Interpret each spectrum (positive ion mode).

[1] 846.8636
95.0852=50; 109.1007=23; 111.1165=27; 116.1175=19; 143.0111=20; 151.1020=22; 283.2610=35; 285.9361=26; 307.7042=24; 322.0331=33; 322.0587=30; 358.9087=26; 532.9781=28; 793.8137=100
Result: Composition C56H112NO3+; not identified further. This scan alone may not settle the call. RT = 14.2 min CE 35.

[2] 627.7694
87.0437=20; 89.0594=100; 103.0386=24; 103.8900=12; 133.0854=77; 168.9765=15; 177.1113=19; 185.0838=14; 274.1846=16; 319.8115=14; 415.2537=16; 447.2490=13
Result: Small ions: 103.0386 C4H7O3+, 89.0594 C4H9O2+, 87.0437 C4H7O2+. Commonly read as 89.0594 (polyethylene glycol unit), though other structures fit. Formula: undetermined. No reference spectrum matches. The spectrum may be mixed. RT = 14.3 min CE 35.

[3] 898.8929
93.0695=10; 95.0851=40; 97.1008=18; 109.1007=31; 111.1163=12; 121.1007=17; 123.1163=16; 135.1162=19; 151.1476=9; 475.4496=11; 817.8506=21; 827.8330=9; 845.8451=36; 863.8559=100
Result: C60H116NO3+; most likely C60H112O3 as [M+NH4]+. No structure assigned. Confidence 0.84. RT = 14.3 min CE 35.
Peak formulas, by exact mass: 863.8559 C60H111O2+ loss of H2O + NH3 | 845.8451 C60H109O+ loss of 2 H2O + NH3 | 827.8330 C60H107+ loss of H9NO3 | 817.8506 C59H109+ loss of CH7NO3 | 475.4496 C32H59O2+ | 151.1476 C11H19+ | 135.1162 C10H15+ | 123.1163 C9H15+ | 121.1007 C9H13+ | 111.1163 C8H15+ | 109.1007 C8H13+ | 97.1008 C7H13+ | 95.0851 C7H11+ | 93.0695 C7H9+

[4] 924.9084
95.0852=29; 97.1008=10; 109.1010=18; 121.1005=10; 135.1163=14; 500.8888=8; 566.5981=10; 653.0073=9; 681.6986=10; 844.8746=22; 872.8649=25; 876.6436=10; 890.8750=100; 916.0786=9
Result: Small ions: 135.1163 C10H15+, 121.1005 C9H13+, 109.1010 C8H13+, 97.1008 C7H13+, 95.0852 C7H11+. Formula: undetermined. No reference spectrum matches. RT = 14.3 min CE 35.

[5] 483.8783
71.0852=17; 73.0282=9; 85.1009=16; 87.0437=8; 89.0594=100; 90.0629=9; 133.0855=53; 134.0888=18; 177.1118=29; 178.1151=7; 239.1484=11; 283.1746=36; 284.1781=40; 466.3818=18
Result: Small ions: 89.0594 C4H9O2+, 87.0437 C4H7O2+, 85.1009 C6H13+, 73.0282 C3H5O2+, 71.0852 C5H11+. Commonly read as 89.0594 (polyethylene glycol unit), though other structures fit. Formula: undetermined. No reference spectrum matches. The spectrum may be mixed. RT = 14.3 min CE 35.

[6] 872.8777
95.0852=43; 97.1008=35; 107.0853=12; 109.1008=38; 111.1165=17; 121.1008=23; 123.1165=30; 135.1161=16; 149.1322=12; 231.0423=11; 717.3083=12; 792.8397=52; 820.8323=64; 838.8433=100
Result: Small ions: 149.1322 C11H17+, 135.1161 C10H15+, 123.1165 C9H15+, 121.1008 C9H13+, 111.1165 C8H15+, 109.1008 C8H13+, 107.0853 C8H11+, 97.1008 C7H13+, 95.0852 C7H11+. Formula: undetermined. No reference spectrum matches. RT = 14.3 min CE 35.

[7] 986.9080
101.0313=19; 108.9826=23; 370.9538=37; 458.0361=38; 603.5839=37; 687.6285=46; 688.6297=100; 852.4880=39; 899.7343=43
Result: Tentative composition C63H120NO6+. RT = 14.3 min CE 35.

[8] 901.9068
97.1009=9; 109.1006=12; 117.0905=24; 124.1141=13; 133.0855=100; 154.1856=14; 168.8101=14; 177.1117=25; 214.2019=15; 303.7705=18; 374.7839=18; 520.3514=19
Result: Small ions: 117.0905 C6H13O2+, 109.1006 C8H13+, 97.1009 C7H13+. Formula: undetermined. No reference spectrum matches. The spectrum may be mixed. RT = 14.3 min CE 35.

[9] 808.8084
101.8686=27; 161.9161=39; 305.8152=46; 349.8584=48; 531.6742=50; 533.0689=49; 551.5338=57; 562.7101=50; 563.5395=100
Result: Tentative composition C52H106NO4+. This scan alone may not settle the call. Some main peaks are unassigned, so the spectrum may be mixed. RT = 14.3 min CE 35.

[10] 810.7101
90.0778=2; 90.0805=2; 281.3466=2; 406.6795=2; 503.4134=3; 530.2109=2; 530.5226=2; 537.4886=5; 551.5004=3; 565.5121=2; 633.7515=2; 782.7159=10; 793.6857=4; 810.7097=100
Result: Neutral losses: CO to 782.7159. Formula: undetermined. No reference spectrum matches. RT = 14.3 min CE 35.

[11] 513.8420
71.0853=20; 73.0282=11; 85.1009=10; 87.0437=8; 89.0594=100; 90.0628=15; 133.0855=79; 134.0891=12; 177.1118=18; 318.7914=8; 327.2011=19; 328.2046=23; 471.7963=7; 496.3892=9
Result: Small ions: 89.0594 C4H9O2+, 87.0437 C4H7O2+, 85.1009 C6H13+, 73.0282 C3H5O2+, 71.0853 C5H11+. Commonly read as 89.0594 (polyethylene glycol unit), though other structures fit. Formula: undetermined. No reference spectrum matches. The spectrum may be mixed. RT = 14.3 min CE 35.

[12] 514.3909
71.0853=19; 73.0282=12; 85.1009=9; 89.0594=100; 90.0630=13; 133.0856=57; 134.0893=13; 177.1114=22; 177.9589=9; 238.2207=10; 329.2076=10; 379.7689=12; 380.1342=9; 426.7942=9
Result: Small ions: 89.0594 C4H9O2+, 85.1009 C6H13+, 73.0282 C3H5O2+, 71.0853 C5H11+. Commonly read as 89.0594 (polyethylene glycol unit), though other structures fit. Formula: undetermined. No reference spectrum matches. The spectrum may be mixed. RT = 14.3 min CE 35.

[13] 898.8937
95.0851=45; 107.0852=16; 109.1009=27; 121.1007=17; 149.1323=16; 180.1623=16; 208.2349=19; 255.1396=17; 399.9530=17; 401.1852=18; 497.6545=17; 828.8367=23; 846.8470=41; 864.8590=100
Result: Composition C60H116NO3+; not identified further. This scan alone may not settle the call. RT = 14.3 min CE 35.

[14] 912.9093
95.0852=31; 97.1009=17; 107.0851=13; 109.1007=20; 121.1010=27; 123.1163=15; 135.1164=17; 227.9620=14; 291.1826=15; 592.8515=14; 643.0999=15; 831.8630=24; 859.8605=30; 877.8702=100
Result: Tentative composition C61H118NO3+. Confidence 0.63. RT = 14.3 min CE 35.
Peak formulas, by exact mass: 877.8702 C61H113O2+ loss of H2O + NH3 | 859.8605 C61H111O+ loss of 2 H2O + NH3 | 831.8630 C60H111+ loss of CH7NO3 | 135.1164 C10H15+ | 123.1163 C9H15+ | 121.1010 C9H13+ | 109.1007 C8H13+ | 107.0851 C8H11+ | 97.1009 C7H13+ | 95.0852 C7H11+

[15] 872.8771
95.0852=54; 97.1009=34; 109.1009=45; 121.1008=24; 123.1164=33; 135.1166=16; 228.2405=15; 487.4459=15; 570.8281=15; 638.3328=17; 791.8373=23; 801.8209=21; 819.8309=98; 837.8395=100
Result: Neutral losses: H2O + NH3 to 837.8395. Small ions: 135.1166 C10H15+, 123.1164 C9H15+, 121.1008 C9H13+, 109.1009 C8H13+, 97.1009 C7H13+, 95.0852 C7H11+. Formula: undetermined. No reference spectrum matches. RT = 14.3 min CE 35.

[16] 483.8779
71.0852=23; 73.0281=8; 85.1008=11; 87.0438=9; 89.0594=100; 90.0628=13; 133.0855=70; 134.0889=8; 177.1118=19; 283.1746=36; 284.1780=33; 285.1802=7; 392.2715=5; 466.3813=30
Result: Small ions: 89.0594 C4H9O2+, 87.0438 C4H7O2+, 85.1008 C6H13+, 73.0281 C3H5O2+, 71.0852 C5H11+. Commonly read as 89.0594 (polyethylene glycol unit), though other structures fit. Formula: undetermined. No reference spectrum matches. The spectrum may be mixed. RT = 14.3 min CE 35.

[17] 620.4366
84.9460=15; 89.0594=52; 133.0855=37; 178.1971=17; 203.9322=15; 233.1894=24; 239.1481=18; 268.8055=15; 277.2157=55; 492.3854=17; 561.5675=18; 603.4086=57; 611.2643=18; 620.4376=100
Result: Tentative composition C32H62NO10+. Confidence 0.51. RT = 14.3 min CE 35.
Peak formulas, by exact mass: 620.4376 C32H62NO10+ precursor | 603.4086 C32H59O10+ loss of NH3 | 277.2157 C18H29O2+ | 239.1481 C10H23O6+ | 233.1894 C16H25O+ | 89.0594 C4H9O2+

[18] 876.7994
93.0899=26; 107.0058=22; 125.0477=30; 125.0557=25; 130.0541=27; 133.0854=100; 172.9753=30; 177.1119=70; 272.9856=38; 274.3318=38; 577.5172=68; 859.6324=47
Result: Tentative composition C55H106NO6+. Class: Glycerolipids. Confidence 0.86. The spectrum may be mixed. RT = 14.3 min CE 35.
Peak formulas, by exact mass: 577.5172 C37H69O4+

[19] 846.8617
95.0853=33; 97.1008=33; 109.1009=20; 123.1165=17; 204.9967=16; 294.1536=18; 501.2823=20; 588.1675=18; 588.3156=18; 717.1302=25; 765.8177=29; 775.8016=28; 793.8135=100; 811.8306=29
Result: Small ions: 123.1165 C9H15+, 109.1009 C8H13+, 97.1008 C7H13+, 95.0853 C7H11+. Formula: undetermined. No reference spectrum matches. RT = 14.3 min CE 35.

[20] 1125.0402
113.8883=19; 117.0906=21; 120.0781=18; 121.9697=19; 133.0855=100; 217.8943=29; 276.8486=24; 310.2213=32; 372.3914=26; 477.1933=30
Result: Small ions: 117.0906 C6H13O2+. Formula: undetermined. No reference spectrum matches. The spectrum may be mixed. RT = 14.4 min CE 35.

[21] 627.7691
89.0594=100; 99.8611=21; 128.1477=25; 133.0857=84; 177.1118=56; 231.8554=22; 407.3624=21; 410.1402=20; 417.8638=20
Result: Small ions: 89.0594 C4H9O2+. Commonly read as 89.0594 (polyethylene glycol unit), though other structures fit. Formula: undetermined. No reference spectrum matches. The spectrum may be mixed. RT = 14.4 min CE 35.

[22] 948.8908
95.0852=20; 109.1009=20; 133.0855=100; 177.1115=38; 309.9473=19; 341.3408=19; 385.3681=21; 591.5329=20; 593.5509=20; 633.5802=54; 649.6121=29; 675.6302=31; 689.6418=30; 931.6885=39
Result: Tentative composition C60H118NO6+. The spectrum may be mixed. RT = 14.4 min CE 35.
Peak formulas, by exact mass: 689.6418 C45H85O4+ | 649.6121 C42H81O4+ | 633.5802 C41H77O4+ | 593.5509 C38H73O4+ | 591.5329 C38H71O4+ | 385.3681 C24H49O3+ | 341.3408 C22H45O2+ | 109.1009 C8H13+ | 95.0852 C7H11+

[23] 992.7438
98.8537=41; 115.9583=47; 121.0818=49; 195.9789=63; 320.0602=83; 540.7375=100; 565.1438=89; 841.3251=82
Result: Composition C50H106NO17+; not identified further. This scan alone may not settle the call. Some main peaks are unassigned, so the spectrum may be mixed. RT = 14.4 min CE 35.

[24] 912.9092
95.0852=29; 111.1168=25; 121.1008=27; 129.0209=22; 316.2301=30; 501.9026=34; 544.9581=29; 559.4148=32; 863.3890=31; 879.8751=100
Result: Small ions: 121.1008 C9H13+, 111.1168 C8H15+, 95.0852 C7H11+. Formula: undetermined. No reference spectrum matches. RT = 14.4 min CE 35.

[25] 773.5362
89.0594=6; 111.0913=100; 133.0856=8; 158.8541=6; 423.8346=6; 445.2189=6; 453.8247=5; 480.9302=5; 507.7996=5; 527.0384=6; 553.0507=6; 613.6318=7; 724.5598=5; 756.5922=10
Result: Small ions: 111.0913 C6H11N2+, 89.0594 C4H9O2+. Formula: undetermined. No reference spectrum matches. The spectrum may be mixed. RT = 14.4 min CE 35.

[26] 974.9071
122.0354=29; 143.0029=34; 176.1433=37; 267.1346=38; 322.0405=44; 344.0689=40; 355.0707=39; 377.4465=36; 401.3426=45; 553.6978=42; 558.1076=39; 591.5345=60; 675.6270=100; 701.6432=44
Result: Tentative composition C62H120NO6+. RT = 14.4 min CE 35.

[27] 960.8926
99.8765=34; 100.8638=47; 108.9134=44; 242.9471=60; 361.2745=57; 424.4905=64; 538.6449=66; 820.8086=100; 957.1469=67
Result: Tentative composition C61H118NO6+. RT = 14.4 min CE 35.

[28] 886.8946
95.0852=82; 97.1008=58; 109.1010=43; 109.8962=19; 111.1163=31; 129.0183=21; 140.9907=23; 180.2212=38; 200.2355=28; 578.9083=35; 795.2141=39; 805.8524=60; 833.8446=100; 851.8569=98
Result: Neutral losses: H2O + NH3 to 851.8569. Small ions: 129.0183 C5H5O4+, 111.1163 C8H15+, 109.1010 C8H13+, 97.1008 C7H13+, 95.0852 C7H11+. Formula: undetermined. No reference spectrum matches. RT = 14.4 min CE 35.

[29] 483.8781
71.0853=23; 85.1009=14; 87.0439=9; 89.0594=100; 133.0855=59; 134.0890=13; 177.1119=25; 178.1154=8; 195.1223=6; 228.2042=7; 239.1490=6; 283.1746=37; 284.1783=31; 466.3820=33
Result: Small ions: 89.0594 C4H9O2+, 87.0439 C4H7O2+, 85.1009 C6H13+, 71.0853 C5H11+. Commonly read as 89.0594 (polyethylene glycol unit), though other structures fit. Formula: undetermined. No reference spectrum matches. The spectrum may be mixed. RT = 14.4 min CE 35.

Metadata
Organism: Homo sapiens
MS platform: Obitrap ID-X Tribrid
Material: tibial bone
Decomposition stage: Skeletonised
Method: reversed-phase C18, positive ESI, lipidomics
Time: 219 days post-mortem
Clinical group: deceased body donor
Data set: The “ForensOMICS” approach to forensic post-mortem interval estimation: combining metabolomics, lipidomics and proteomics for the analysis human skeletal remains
